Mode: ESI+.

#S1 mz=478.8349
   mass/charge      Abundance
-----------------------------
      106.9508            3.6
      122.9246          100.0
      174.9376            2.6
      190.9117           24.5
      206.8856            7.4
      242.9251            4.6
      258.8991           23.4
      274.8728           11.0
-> Likely inorganic or metal-containing ion. Elutes at 1.8 min.

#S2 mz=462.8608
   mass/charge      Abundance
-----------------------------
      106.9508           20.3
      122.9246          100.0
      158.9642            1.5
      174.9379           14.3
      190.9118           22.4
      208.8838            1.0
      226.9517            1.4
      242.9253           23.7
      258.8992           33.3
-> Likely inorganic or metal-containing ion. Elutes at 1.8 min.

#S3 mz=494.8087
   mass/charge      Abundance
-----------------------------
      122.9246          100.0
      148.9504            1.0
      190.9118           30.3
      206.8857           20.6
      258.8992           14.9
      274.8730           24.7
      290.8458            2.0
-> Likely inorganic or metal-containing ion. Elutes at 1.8 min.

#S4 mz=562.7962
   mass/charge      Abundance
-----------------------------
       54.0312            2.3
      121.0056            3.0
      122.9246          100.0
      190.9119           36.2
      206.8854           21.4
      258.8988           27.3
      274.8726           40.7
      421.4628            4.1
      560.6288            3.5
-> Likely inorganic or metal-containing ion. Elutes at 1.8 min.

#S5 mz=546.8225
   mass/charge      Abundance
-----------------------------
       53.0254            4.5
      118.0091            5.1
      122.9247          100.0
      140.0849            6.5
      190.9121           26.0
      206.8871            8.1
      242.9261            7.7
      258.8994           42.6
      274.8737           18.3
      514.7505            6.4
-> Likely inorganic or metal-containing ion. Elutes at 1.8 min.

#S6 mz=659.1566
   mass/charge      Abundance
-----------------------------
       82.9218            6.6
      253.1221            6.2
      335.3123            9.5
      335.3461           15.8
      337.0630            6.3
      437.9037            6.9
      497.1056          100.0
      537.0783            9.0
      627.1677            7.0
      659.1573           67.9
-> Losses from the precursor: C6H10O5 to 497.1056. Fragment formulas: 497.1056 C23H22NaO11+, 253.1221 C17H17O2+. Ion formula probably C29H32NaO16+. Elutes at 4.1 min.

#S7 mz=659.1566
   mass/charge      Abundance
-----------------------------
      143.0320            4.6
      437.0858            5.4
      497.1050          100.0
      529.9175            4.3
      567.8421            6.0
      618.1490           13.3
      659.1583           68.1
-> Losses from the precursor: C6H10O5 to 497.1050. Likely formula C29H32O16 ([M+Na]+, ion C29H32NaO16+). Elutes at 4.1 min.

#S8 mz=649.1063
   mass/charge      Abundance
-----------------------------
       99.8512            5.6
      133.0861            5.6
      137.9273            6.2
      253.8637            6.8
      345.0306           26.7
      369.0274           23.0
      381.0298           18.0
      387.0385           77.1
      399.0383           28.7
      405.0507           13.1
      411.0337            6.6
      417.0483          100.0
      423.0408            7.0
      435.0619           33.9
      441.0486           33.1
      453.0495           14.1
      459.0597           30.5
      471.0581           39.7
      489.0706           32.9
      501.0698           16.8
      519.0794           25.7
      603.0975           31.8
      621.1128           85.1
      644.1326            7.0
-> Losses from the precursor: CO to 621.1128. By mass alone: 133.0861 C6H13O3+. Elutes at 4.2 min.

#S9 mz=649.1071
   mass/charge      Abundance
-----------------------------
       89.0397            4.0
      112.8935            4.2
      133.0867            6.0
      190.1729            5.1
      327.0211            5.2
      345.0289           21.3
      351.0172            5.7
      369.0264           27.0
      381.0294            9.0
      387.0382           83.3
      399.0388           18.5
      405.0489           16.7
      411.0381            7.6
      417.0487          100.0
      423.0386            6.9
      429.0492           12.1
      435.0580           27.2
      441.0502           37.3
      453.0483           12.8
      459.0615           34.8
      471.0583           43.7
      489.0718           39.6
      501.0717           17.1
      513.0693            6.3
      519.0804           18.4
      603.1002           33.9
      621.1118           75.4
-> Losses from the precursor: CO to 621.1118, CH2O2 to 603.1002. By mass alone: 133.0867 C6H13O3+. Formula candidates: C19H30NaO23+ (100% of fragment height); C25H29O18S+ (100% of fragment height). Elutes at 4.3 min.

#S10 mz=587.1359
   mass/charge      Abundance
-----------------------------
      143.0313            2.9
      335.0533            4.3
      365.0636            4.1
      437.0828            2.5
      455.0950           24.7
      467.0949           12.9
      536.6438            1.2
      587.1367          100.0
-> Losses from the precursor: C5H8O4 to 455.0950. Likely formula C26H28O14 ([M+Na]+, ion C26H28NaO14+). Likely class: Flavonoids. Elutes at 4.3 min.
Chance of each structure for C26H28O14 [M+Na]+: O=c1cc(-c2ccc(O)cc2)oc2c(C3OC(CO)C(O)C(O)C3OC3OC(CO)C(O)C3O)c(O)cc(O)c12, p=0.28 | O=c1cc(-c2ccc(O)cc2)oc2c(C3OC(CO)C(O)C(O)C3OC3OCC(O)C(O)C3O)c(O)cc(O)c12, p=0.04 | none of these, p=0.68

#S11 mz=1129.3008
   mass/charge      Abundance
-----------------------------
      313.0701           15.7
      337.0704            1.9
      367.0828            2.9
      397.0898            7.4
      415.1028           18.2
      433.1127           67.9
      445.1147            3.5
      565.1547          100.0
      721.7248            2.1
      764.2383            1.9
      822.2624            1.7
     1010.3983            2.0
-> Assigned ions: 433.1127 C21H21O10+, 415.1028 C21H19O9+, 313.0701 C17H13O6+. The ion is C52H57O28+. Elutes at 4.3 min.

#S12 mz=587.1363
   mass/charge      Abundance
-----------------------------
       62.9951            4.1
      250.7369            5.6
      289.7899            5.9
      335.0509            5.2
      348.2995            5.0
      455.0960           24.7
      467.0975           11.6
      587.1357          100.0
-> Losses from the precursor: C5H8O4 to 455.0960. [M+Na]+ of C26H28O14; a weak lead is O=c1cc(-c2ccc(O)cc2)oc2c(C3OC(CO)C(O)C(O)C3OC3OC(CO)C(O)C3O)c(O)cc(O)c12 or something close to it. This ion alone may not settle the call. Elutes at 4.3 min.

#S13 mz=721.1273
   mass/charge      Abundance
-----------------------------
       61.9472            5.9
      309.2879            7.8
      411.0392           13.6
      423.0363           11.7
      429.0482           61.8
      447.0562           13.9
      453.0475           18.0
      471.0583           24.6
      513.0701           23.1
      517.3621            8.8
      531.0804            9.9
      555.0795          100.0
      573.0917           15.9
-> Not annotated. Elutes at 4.3 min.

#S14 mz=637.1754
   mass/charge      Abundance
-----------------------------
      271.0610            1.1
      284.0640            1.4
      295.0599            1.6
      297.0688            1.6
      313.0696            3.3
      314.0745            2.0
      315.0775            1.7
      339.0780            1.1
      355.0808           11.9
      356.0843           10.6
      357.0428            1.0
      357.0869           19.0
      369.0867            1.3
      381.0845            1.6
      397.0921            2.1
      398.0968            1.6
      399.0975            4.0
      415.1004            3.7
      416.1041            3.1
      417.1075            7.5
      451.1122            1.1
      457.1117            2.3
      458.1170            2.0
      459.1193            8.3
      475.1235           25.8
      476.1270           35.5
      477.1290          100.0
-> Losses from the precursor: C6H10O5 to 475.1235. Fragment formulas: 475.1235 C23H23O11+, 355.0808 C19H15O7+. Likely formula C29H32O16 ([M+H]+, ion C29H33O16+). Much of the strong signal is not assigned to this ion. Elutes at 4.5 min.

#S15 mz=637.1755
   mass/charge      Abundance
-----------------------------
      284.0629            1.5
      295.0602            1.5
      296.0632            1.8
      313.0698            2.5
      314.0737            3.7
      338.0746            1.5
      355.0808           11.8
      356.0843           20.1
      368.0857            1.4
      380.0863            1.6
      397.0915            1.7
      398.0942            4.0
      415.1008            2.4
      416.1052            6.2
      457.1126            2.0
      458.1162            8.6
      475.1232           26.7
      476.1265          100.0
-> Losses from the precursor: C6H10O5 to 475.1232. Assigned ions: 475.1232 C23H23O11+, 355.0808 C19H15O7+. Likely formula C29H32O16 ([M+H]+, ion C29H33O16+). Much of the strong signal is not assigned to this ion. Elutes at 4.5 min.

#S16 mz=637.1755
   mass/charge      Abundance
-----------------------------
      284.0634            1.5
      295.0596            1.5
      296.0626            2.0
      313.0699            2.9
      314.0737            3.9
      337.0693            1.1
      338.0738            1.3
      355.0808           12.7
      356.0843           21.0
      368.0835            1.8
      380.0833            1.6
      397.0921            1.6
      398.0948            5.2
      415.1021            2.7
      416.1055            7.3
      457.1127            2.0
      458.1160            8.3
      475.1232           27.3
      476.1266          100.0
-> Losses from the precursor: C6H10O5 to 475.1232. Fragment formulas: 475.1232 C23H23O11+, 355.0808 C19H15O7+. Likely formula C29H32O16 ([M+H]+, ion C29H33O16+). Elutes at 4.5 min.

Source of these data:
Sample origin: Beta vulgaris
Mass spectrometer: Orbitrap Fusion
Sample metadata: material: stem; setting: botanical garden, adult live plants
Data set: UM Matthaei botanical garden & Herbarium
Keywords: Plant peptides
Accession: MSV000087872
